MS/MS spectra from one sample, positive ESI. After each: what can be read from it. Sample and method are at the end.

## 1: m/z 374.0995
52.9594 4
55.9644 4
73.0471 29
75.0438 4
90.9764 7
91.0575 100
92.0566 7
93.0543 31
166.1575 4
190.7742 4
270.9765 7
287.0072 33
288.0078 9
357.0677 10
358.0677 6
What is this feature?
Candidate ion formulas, none certain: C18H20N3O2S2+, score 0.55. Top candidate: [M+H]+ of C18H19N3O2S2. If C18H20N3O2S2+: fragment formulas: 358.0677 C17H16N3O2S2+, 91.0575 C4H11S+, 75.0438 C3H7O2+. tR 7.6 min.

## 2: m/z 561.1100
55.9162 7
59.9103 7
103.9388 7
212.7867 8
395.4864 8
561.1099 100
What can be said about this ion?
Reads as inorganic or metal-containing ion. tR 7.9 min.

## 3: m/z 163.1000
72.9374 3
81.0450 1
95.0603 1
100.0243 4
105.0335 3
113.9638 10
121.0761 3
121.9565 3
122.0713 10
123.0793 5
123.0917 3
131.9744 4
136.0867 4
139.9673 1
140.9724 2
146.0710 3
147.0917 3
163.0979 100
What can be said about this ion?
Fragments with one fitting formula: 81.0450 C4H5N2+. tR 8.5 min.

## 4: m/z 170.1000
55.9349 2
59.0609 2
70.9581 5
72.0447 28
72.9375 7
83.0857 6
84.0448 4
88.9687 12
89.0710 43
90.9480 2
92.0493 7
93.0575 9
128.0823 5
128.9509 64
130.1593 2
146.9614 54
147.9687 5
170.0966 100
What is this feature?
Fragments with one fitting formula: 89.0710 C3H9N2O+, 83.0857 C6H11+. tR 8.7 min.

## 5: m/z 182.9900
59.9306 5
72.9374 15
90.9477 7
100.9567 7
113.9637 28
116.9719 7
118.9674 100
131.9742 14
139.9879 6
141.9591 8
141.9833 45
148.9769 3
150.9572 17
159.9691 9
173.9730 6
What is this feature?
Reads as inorganic or metal-containing ion. tR 9.0 min.

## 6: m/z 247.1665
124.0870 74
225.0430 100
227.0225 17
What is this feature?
Ion formula probably C12H19N6+. The call may need more than this one scan. Much of the strong signal is not assigned to this ion. tR 9.2 min.

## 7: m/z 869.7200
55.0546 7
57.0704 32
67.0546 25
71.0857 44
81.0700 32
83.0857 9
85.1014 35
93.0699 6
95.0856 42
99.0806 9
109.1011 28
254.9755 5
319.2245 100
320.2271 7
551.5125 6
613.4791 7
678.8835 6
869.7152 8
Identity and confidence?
Ion formula probably C53H98NaO7+. tR 10.0 min.
Peak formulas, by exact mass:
  869.7152 precursor
  613.4791 C37H66NaO5+
  319.2245 C18H32NaO3+
  109.1011 C8H13+
  99.0806 C6H11O+
  95.0856 C7H11+
  93.0699 C7H9+
  85.1014 C6H13+
  83.0857 C6H11+
  81.0700 C6H9+
  71.0857 C5H11+
  67.0546 C5H7+
  57.0704 C4H9+
  55.0546 C4H7+

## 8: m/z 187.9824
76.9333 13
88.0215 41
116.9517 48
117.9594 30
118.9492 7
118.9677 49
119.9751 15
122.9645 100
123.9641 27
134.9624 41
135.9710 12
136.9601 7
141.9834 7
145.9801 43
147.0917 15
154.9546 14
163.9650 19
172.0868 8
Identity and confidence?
Reads as inorganic or metal-containing ion. tR 10.6 min.

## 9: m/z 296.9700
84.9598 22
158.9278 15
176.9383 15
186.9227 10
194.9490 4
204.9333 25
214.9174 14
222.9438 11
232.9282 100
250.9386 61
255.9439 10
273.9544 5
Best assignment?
Reads as inorganic or metal-containing ion. tR 12.0 min.

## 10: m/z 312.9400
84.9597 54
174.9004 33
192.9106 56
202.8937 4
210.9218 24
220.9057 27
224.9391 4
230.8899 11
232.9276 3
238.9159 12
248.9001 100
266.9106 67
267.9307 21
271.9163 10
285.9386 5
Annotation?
Reads as inorganic or metal-containing ion. tR 12.0 min.

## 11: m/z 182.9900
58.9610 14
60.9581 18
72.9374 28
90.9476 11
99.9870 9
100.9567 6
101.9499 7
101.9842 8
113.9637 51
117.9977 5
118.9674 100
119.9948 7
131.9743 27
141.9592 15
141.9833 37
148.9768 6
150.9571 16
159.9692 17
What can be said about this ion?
Reads as inorganic or metal-containing ion. tR 12.0 min.

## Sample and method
MS platform: Q Exactive
Run type: blank
Method: C18 RP-UHPLC positive, Q Exactive
Project: cheese cultures - Jan 2018
